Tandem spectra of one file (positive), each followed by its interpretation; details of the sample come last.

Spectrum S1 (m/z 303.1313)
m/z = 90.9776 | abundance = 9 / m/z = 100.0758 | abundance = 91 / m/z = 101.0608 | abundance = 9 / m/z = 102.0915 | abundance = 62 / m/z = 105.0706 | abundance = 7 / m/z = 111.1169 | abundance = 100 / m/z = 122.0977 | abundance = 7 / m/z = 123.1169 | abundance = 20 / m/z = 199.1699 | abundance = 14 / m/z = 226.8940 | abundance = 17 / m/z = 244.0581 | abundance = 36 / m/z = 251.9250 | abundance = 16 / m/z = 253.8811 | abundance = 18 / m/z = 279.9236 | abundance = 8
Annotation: Precursor loses C3H9N to 244.0581. Small ions: 123.1169 C9H15+, 111.1169 C8H15+, 105.0706 C8H9+. Tentative formulas, best first: C11H19N4O6+, score 0.24. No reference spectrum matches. Eluted at 0.9 min.

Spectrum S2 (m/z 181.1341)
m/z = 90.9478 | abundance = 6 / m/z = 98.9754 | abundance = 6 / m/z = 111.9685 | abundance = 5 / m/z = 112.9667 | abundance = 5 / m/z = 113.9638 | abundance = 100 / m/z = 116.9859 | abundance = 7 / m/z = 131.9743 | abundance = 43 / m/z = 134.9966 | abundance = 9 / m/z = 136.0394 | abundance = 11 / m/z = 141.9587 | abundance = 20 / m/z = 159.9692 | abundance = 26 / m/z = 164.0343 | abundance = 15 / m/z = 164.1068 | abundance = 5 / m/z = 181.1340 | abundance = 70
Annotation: Ion formula probably C10H17N2O+. The call may need more than this one scan. Some main peaks are unassigned, so the spectrum may be mixed. Eluted at 0.9 min.

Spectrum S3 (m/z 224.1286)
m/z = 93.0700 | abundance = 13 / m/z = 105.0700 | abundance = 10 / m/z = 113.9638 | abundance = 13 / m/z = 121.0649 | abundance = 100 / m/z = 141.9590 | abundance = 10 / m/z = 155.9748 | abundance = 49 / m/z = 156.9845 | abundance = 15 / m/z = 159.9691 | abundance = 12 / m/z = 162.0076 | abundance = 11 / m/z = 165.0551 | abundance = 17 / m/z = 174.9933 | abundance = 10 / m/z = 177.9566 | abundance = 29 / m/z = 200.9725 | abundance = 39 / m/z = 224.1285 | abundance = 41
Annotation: Precursor loses C3H9N to 165.0551. Ion formula C12H18NO3+; adduct and structure open. A better scan would help confirm this. Eluted at 0.9 min.

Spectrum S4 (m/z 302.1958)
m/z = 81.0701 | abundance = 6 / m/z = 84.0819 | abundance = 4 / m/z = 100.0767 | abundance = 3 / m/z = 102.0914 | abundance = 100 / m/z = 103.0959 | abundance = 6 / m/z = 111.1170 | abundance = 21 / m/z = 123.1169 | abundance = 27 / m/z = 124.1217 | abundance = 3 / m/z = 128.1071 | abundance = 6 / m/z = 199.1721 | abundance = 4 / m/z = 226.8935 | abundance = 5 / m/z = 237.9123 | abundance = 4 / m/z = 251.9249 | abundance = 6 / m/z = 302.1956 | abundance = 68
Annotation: Fragment formulas: 123.1169 C9H15+, 111.1170 C8H15+, 102.0914 C5H12NO+. Tentatively CC1(C)CC(OC(=O)CCC(=O)O)CC(C)(C)N1CCO (C15H27NO5, [M+H]+). (p = 0.63). Eluted at 1.0 min.
Possible structures for C15H27NO5 [M+H]+ (probability): CC1(C)CC(OC(=O)CCC(=O)O)CC(C)(C)N1CCO (63%); CC1(C)CC(O)CC(C)(C)N1CCOC(=O)CCC(=O)O (5%); CCON1C(C)(C)CC(OC(=O)CCC(=O)O)CC1(C)C (4%); CC(O)N1C(C)(C)CC(OC(=O)CCC(=O)O)CC1(C)C (3%); none of these (25%)

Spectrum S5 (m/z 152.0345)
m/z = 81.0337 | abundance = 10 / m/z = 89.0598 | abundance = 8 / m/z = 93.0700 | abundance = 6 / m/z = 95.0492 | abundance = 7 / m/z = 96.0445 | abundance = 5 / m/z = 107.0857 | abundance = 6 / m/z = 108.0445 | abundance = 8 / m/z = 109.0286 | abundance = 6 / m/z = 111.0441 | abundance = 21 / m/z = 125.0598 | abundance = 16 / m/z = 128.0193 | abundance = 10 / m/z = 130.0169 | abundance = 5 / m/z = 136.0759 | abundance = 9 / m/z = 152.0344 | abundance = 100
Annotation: Precursor loses HNCO to 109.0286, CO2 to 108.0445. Ion formula C7H6NO3+; adduct and structure open. A better scan would help confirm this. Eluted at 1.0 min.

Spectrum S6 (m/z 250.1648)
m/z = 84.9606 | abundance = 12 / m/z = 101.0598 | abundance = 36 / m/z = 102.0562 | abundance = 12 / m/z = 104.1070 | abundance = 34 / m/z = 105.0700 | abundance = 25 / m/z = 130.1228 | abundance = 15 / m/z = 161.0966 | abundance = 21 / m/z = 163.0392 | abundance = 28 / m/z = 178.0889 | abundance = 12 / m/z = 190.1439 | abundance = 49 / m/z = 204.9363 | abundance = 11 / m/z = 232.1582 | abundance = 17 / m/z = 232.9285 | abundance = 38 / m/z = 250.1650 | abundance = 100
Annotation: Precursor loses C2H4O2 to 190.1439, C6H10O4 to 104.1070. Fragment formulas: 190.1439 C9H20NO3+, 104.1070 C5H14NO+, 101.0598 C5H9O2+. Ion formula probably C11H24NO5+. (p = 0.57). Eluted at 1.0 min.

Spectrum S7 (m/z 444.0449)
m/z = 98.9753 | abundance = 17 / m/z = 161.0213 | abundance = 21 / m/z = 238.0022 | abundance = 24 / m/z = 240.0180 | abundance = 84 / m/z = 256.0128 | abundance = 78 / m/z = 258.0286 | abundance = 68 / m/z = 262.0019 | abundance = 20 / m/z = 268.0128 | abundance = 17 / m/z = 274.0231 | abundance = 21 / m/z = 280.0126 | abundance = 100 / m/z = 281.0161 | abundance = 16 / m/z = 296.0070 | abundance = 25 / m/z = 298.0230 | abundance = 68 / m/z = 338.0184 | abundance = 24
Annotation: Likely metal adduct ion. (p = 0.55). Eluted at 1.0 min.

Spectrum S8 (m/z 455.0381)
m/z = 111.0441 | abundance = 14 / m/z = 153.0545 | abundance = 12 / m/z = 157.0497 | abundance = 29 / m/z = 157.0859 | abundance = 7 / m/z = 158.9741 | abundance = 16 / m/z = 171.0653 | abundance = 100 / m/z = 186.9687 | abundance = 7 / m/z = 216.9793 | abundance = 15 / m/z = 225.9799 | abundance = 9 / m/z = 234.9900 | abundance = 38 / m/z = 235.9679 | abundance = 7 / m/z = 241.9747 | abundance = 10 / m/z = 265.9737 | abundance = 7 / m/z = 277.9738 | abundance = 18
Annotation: Likely inorganic or metal-containing ion. A better scan would help confirm this. (p = 0.74). Eluted at 1.0 min.

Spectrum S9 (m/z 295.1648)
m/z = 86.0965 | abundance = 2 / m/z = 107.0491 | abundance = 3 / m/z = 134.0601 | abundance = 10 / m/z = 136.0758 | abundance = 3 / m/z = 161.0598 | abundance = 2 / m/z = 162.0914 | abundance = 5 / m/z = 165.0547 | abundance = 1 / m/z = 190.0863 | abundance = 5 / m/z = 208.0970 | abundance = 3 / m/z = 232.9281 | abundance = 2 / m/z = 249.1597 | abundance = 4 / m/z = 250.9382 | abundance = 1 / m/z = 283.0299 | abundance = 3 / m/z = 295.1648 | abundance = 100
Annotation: Precursor loses CH2O2 to 249.1597. Assigned ions: 162.0914 C10H12NO+, 134.0601 C8H8NO+. Likely formula C15H22N2O4 ([M+H]+, ion C15H23N2O4+). (p = 0.84). Eluted at 1.0 min.

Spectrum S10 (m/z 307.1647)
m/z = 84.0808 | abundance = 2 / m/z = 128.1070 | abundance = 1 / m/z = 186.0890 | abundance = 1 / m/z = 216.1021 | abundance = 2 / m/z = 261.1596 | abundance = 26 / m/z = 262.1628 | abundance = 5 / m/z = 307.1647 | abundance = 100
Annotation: Precursor loses CH2O2 to 261.1596. Ion formula probably C16H23N2O4+. A better scan would help confirm this. (p = 0.56). Eluted at 1.0 min.

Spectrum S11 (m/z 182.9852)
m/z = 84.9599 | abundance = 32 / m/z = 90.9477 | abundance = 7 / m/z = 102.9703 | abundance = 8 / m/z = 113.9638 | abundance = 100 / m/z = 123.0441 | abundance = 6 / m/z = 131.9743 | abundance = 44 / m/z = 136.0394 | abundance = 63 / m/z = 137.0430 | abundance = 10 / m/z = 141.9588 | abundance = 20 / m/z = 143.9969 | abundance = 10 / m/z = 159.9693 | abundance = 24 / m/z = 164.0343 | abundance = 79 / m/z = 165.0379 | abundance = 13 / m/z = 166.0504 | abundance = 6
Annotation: Likely inorganic or metal-containing ion. (p = 0.80). Eluted at 1.1 min.

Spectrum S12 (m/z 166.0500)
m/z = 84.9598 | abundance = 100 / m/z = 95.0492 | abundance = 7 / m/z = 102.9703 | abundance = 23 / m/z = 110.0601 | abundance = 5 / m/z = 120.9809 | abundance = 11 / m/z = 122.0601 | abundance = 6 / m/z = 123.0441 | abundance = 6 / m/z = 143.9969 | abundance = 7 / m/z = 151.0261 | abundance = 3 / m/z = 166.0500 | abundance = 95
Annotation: Ion formula C8H8NO3+; adduct and structure open. Possibly formed in the source. Some main peaks are unassigned, so the spectrum may be mixed. Eluted at 1.1 min.

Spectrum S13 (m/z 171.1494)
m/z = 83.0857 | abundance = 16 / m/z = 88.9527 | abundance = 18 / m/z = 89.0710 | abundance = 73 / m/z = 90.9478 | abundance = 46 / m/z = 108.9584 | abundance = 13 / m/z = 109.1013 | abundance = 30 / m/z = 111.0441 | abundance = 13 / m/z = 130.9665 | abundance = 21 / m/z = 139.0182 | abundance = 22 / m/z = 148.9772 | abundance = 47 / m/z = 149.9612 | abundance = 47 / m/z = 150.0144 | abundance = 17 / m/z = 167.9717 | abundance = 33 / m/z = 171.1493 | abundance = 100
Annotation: Fragment formulas: 109.1013 C8H13+, 89.0710 C3H9N2O+, 83.0857 C6H11+. Ion formula probably C9H19N2O+. Some main peaks are unassigned, so the spectrum may be mixed. Eluted at 1.1 min.

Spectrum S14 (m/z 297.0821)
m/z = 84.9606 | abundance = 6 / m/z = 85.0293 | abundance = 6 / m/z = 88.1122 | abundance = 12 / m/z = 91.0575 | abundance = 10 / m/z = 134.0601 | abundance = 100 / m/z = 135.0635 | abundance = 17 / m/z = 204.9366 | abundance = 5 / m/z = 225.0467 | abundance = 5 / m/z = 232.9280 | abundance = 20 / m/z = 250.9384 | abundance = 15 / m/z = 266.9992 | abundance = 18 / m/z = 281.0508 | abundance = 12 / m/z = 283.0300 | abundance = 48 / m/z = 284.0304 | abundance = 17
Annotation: Small ions: 88.1122 C5H14N+, 85.0293 C4H5O2+. Formula: undetermined. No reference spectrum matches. Eluted at 1.1 min.

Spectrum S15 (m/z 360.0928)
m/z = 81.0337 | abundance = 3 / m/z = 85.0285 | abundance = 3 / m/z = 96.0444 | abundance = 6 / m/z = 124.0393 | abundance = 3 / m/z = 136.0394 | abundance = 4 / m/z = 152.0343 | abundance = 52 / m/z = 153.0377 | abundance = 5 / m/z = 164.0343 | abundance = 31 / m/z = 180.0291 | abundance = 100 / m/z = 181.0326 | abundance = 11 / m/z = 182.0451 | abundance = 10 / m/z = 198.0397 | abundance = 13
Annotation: Precursor loses C6H10O5 to 198.0397, C6H12O6 to 180.0291. Fragment formulas: 180.0291 C8H6NO4+, 152.0343 C7H6NO3+. Tentatively TRIBOA-glucoside, O=C1C(OC2OC(CO)C(O)C(O)C2O)Oc2cc(O)ccc2N1O or a related isomer (C14H17NO10, [M+H]+). (p = 0.54). Eluted at 1.1 min.
Possible structures for C14H17NO10 [M+H]+ (probability): TRIBOA-glucoside, O=C1C(OC2OC(CO)C(O)C(O)C2O)Oc2cc(O)ccc2N1O (54%); none of these (46%)

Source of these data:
Organism or sample type: Zea mays with Bacillus subtilis
MS platform: Q-Exactive
Preparation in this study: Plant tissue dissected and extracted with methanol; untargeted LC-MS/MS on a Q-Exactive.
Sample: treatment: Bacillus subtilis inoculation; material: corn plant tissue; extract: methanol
Study: Corn-Bacillus Interaction V
MassIVE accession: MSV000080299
